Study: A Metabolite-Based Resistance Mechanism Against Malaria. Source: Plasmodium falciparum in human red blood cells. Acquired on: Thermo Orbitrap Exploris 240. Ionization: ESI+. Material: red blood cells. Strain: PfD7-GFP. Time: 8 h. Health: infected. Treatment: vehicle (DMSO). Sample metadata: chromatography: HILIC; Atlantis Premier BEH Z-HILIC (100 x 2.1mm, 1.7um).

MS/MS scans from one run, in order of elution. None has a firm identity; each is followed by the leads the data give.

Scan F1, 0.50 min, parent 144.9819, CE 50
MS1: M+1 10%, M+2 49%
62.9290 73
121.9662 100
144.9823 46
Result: Reads as inorganic or metal-containing ion.

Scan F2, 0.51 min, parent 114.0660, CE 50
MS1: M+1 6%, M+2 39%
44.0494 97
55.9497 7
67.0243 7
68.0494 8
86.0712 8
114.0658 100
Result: Likely Creatinine, CN1CC(=O)NC1=N (C4H7N3O, [M+H]+).
Possible structures for C4H7N3O [M+H]+ (probability): Creatinine, CN1CC(=O)NC1=N 0.85; something else 0.15
Peak assignments: 114.0658 C4H8N3O+ precursor; 86.0712 C3H8N3+ (CO lost); 44.0494 C2H6N+ (C2H2N2O lost)

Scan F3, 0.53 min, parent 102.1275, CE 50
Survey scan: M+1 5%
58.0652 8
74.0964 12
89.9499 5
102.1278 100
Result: Likely formula C6H15N ([M+H]+, ion C6H16N+). Class: Organonitrogen compounds.
Possible structures for C6H15N [M+H]+ (probability): Triethylamine, CCN(CC)CC 0.41; hexylamine, CCCCCCN 0.16; something else 0.43
Peak assignments: 102.1278 C6H16N+ precursor; 74.0964 C4H12N+ (C2H4 lost); 58.0652 C3H8N+ (C3H8 lost)

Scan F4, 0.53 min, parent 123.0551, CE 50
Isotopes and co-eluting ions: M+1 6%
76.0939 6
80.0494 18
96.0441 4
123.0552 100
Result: Likely formula C6H6N2O ([M+H]+, ion C6H7N2O+).
Possible structures for C6H6N2O [M+H]+ (probability): Nicotinamide, NC(=O)c1cccnc1 0.48; Isonicotinamide, NC(=O)c1ccncc1 0.15; CC1=NNC(=O)C12C=C2 (in silico) 0.03; something else 0.34
Peak assignments: 123.0552 C6H7N2O+ precursor; 96.0441 C5H6NO+ (HCN lost); 80.0494 C5H6N+ (HNCO lost)

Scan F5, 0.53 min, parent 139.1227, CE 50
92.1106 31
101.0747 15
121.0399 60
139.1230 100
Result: Composition C8H15N2+; not identified further. A better scan would help confirm this. The spectrum may be mixed.

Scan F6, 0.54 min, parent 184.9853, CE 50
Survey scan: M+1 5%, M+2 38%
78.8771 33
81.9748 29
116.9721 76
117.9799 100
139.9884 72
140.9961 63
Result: Reads as inorganic or metal-containing ion.

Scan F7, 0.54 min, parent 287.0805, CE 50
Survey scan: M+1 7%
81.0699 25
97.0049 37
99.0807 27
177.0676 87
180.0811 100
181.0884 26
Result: Likely formula C9H20O6P2 ([M+H]+, ion C9H21O6P2+).
Possible structures for C9H20O6P2 [M+H]+ (probability): CCC1(COP(C)(=O)OC)COP(C)(=O)OC1 0.38; something else 0.62
Peak assignments: 177.0676 C7H14O3P+; 99.0807 C6H11O+; 97.0049 CH6O3P+; 81.0699 C6H9+

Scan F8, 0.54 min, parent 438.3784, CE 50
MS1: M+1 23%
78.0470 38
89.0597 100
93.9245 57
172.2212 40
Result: Ion formula probably C23H52NO6+. A better scan would help confirm this.
Peak assignments: 78.0470 C6H6+•

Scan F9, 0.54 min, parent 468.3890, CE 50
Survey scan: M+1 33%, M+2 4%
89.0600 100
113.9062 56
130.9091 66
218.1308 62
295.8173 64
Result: Ion formula probably C24H54NO7+. A better scan would help confirm this. Some main peaks are unassigned, so the spectrum may be mixed.

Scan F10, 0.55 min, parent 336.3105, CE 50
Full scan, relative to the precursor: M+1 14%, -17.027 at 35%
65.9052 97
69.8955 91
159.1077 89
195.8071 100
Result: Composition C18H42NO4+; not identified further. A better scan would help confirm this. Some main peaks are unassigned, so the spectrum may be mixed.

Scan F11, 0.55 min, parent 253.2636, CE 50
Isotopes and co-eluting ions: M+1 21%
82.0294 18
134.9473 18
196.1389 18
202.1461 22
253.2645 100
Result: Ion formula probably C16H33N2+. A better scan would help confirm this.

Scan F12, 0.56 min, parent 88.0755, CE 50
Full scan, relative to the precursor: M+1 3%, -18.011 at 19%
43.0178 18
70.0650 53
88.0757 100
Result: Likely formula C4H9NO ([M+H]+, ion C4H10NO+).
Possible structures for C4H9NO [M+H]+ (probability): Dimethylacetamide, CC(=O)N(C)C 0.24; 3-aminobutan-2-one, CC(=O)C(C)N 0.07; pyrrolidin-3-ol, OC1CCNC1 0.04; 2-(1-Aziridinyl)ethanol, OCCN1CC1 0.03; something else 0.62
Peak assignments: 88.0757 C4H10NO+ precursor; 70.0650 C4H8N+ (H2O lost); 43.0178 C2H3O+ (C2H7N lost)

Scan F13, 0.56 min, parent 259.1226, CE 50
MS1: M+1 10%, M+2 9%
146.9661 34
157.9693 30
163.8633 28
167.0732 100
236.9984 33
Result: Ion formula probably C18H15N2+. A better scan would help confirm this. Some main peaks are unassigned, so the spectrum may be mixed.

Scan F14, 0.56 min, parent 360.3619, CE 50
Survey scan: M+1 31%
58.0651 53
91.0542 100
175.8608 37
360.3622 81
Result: Likely Cetalkonium, CCCCCCCCCCCCCCCC[N+](C)(C)Cc1ccccc1 or a close isomer (C25H46N, [M]+). Class: Benzene and substituted derivatives.
Possible structures for C25H46N [M]+ (probability): Cetalkonium, CCCCCCCCCCCCCCCC[N+](C)(C)Cc1ccccc1 0.72; benzyl-(2-ethyltetradecyl)-dimethylazanium, CCCCCCCCCCCCC(CC)C[N+](C)(C)Cc1ccccc1 0.04; something else 0.24
Peak assignments: 360.3622 C25H46N+ precursor; 91.0542 C7H7+; 58.0651 C3H8N+

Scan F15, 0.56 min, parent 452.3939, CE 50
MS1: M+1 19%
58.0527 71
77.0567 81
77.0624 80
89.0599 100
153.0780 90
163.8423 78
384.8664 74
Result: Ion formula probably C24H54NO6+. A better scan would help confirm this. Some main peaks are unassigned, so the spectrum may be mixed.
